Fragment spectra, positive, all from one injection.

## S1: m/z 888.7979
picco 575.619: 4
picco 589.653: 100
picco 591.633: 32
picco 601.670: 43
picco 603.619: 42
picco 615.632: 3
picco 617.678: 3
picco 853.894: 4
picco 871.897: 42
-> Ion formula probably C56H106NO6+. Elutes at 1678 s.

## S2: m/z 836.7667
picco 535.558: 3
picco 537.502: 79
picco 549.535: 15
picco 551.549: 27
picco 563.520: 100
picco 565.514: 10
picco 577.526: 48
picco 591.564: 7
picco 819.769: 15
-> Ion formula probably C52H102NO6+. This scan alone may not settle the call. Elutes at 1680 s.

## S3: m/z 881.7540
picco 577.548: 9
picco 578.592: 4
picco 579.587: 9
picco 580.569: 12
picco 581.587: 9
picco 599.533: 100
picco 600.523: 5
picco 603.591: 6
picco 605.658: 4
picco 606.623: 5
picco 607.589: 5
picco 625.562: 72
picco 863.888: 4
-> Composition C55H102NaO6+; not identified further. This scan alone may not settle the call. Elutes at 1696 s.

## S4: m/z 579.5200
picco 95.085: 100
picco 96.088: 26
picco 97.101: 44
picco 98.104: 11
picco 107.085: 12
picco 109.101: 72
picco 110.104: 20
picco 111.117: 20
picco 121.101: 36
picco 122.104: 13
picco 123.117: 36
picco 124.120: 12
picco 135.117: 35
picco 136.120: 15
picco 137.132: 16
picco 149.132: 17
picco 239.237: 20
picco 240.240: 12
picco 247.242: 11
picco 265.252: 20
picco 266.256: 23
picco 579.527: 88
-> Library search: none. No formula scored well. Low-mass fragments fit 149.132 C11H17+, 135.117 C10H15+, 123.117 C9H15+, 121.101 C9H13+, 111.117 C8H15+, 109.101 C8H13+, 97.101 C7H13+, 95.085 C7H11+. Elutes at 1699 s.

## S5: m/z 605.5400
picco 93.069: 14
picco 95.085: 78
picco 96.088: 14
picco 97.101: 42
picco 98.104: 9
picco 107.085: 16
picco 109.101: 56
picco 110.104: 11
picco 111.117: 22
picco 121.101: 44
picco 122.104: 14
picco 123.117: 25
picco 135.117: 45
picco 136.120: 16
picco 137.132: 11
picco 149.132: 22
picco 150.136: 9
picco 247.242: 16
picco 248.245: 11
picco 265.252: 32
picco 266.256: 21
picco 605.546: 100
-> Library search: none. Ranked ion formulas (unconfirmed): C41H69N2O+, score 0.10; C39H74O2P+, score 0.09. Low-mass fragments fit 149.132 C11H17+, 135.117 C10H15+, 123.117 C9H15+, 121.101 C9H13+, 111.117 C8H15+, 109.101 C8H13+, 97.101 C7H13+, 95.085 C7H11+. Elutes at 1699 s.

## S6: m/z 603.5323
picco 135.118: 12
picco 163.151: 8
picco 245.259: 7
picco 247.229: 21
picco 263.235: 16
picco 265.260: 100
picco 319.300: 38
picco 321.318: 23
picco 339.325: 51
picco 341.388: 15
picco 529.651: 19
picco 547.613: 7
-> Ion formula probably C39H71O4+. Elutes at 1704 s.

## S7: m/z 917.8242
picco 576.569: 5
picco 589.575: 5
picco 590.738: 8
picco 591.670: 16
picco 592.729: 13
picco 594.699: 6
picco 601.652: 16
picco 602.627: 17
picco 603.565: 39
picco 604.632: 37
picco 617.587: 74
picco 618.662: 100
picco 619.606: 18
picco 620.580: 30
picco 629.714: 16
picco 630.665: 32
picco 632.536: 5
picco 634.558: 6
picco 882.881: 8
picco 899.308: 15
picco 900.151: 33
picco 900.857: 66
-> Composition C57H109N2O6+; not identified further. Another ion of the same compound would help confirm this. Elutes at 1705 s.

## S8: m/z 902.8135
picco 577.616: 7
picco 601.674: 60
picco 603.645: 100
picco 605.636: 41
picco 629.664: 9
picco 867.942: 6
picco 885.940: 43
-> Ion formula probably C57H108NO6+. Elutes at 1707 s.

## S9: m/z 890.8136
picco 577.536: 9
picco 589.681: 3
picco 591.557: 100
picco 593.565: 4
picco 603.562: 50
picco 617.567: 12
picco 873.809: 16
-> Ion formula probably C56H108NO6+. This scan alone may not settle the call. Elutes at 1708 s.

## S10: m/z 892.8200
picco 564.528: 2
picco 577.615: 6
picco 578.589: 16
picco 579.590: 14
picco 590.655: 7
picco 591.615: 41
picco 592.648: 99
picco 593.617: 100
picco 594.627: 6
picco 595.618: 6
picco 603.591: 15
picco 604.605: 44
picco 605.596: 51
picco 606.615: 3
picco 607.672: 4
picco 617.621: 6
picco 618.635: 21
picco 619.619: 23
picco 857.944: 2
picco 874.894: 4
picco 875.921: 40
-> Composition C56H108NO6+; not identified further. What was isolated is the M+2 isotope of that ion. Elutes at 1710 s.

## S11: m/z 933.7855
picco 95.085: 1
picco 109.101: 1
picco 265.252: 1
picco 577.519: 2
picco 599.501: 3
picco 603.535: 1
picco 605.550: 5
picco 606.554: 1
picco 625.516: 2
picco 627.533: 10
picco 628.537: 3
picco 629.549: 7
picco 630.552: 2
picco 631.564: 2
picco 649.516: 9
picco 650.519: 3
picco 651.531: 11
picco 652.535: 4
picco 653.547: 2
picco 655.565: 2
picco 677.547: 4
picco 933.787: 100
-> Ion formula probably C59H106NaO6+. Elutes at 1710 s.

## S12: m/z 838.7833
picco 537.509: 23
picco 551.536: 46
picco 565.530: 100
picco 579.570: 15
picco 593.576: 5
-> Composition C52H104NO6+; not identified further. This scan alone may not settle the call. Elutes at 1711 s.

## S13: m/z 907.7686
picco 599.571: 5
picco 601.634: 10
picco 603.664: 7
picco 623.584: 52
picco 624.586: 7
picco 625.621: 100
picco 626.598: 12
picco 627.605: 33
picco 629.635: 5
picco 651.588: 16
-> Composition C57H104NaO6+; not identified further. This scan alone may not settle the call. Elutes at 1713 s.

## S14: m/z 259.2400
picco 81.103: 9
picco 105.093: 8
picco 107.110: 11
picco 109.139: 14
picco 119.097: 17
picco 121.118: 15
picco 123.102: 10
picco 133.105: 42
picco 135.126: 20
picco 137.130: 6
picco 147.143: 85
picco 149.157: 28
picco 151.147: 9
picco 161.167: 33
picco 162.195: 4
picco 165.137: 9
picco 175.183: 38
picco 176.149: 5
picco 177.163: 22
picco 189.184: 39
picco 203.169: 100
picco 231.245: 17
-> Composition C19H31+; not identified further. This scan alone may not settle the call. Some main peaks are unassigned, so the spectrum may be mixed. Elutes at 1721 s.

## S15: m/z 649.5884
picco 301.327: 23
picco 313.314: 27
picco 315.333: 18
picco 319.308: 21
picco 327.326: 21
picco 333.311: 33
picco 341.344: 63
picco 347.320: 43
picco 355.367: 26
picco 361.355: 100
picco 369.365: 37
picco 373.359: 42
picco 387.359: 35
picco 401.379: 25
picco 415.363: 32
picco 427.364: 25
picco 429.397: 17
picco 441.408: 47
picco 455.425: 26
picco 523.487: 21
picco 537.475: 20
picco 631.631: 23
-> Ion formula probably C45H77O2+. This scan alone may not settle the call. Elutes at 1722 s.

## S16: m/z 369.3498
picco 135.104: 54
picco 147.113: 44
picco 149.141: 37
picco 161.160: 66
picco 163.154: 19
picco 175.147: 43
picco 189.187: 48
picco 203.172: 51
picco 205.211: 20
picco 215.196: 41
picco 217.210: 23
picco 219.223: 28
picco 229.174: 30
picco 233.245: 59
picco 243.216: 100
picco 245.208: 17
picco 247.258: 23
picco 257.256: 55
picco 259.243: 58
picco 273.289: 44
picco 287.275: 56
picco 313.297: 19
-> Ion formula probably C27H45+. This scan alone may not settle the call. Some main peaks are unassigned, so the spectrum may be mixed. Elutes at 1723 s.

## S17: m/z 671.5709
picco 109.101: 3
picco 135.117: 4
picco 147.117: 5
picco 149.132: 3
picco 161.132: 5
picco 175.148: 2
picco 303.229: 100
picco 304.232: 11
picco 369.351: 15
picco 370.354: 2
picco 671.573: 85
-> A weak lead: CE 18:2, C45H76O2, [M+Na]+. Elutes at 1723 s.

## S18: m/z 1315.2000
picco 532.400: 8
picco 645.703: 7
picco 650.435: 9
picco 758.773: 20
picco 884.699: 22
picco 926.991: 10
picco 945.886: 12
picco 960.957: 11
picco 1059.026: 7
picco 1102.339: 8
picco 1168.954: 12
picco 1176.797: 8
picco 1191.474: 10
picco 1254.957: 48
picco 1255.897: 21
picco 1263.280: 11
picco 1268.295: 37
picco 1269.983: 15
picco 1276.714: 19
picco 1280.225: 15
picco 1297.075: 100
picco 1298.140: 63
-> Composition C90H156NO4+; not identified further. Another ion of the same compound would help confirm this. Some main peaks are unassigned, so the spectrum may be mixed. Elutes at 1726 s.

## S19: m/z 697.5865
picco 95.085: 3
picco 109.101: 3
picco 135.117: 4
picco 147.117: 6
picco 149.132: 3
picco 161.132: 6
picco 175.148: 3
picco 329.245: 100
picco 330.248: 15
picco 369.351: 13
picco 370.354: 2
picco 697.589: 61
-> Ion C47H78NaO2+, likely [M+Na]+ of C47H78O2; structure open. Likely class: Steroids and steroid derivatives. Elutes at 1726 s.

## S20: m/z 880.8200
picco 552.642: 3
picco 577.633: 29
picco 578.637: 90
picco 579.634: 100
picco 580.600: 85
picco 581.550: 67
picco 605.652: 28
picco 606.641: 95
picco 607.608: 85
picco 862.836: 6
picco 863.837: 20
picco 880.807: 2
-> Ion formula probably C55H108NO6+. What was isolated is the M+2 isotope of that ion. Elutes at 1732 s.

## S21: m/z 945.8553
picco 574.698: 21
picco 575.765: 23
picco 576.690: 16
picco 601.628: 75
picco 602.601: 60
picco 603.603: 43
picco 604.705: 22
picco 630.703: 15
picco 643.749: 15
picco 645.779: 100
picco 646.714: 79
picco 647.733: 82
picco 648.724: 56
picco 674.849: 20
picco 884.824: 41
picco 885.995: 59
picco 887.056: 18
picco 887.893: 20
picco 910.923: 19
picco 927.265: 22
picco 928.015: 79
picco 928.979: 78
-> Ion formula probably C59H113N2O6+. Another ion of the same compound would help confirm this. Elutes at 1733 s.

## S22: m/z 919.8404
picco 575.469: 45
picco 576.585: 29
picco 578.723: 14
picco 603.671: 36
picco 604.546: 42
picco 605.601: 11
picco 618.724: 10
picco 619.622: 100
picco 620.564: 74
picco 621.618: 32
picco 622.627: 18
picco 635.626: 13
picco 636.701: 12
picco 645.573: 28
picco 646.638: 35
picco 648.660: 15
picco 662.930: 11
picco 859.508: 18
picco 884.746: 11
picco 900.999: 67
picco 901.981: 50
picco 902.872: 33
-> Ion formula probably C57H111N2O6+. Another ion of the same compound would help confirm this. Elutes at 1734 s.

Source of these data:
Mass spectrometer: LTQ Velos ETD
Study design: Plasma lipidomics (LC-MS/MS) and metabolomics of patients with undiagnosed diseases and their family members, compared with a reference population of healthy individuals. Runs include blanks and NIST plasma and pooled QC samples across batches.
Run type: pooled QC
Method: LC-MS/MS lipidomics, positive mode
Project: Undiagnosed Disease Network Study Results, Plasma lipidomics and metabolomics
